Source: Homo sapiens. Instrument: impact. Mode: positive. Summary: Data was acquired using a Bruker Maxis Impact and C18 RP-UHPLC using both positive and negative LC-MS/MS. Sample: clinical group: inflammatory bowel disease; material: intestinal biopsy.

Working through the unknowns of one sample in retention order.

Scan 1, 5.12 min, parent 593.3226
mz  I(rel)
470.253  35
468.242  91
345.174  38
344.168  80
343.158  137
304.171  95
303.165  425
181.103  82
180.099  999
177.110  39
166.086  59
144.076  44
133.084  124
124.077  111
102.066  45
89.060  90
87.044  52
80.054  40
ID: Low-mass fragments fit 89.060 C4H9O2+, 87.044 C4H7O2+. No formula scored well. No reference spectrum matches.

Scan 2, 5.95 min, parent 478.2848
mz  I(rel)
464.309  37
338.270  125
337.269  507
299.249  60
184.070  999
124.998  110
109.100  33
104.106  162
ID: Precursor loses C2H8NO4P to 337.269. Low-mass fragments fit 104.106 C5H14NO+. Often a marker: 104.106 (choline); isomers are possible. No formula scored well. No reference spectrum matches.

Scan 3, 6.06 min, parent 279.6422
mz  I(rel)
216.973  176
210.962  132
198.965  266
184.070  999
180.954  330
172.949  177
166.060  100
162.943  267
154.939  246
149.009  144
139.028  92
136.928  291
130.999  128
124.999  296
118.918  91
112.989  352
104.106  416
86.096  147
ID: No formula scored well. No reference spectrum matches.
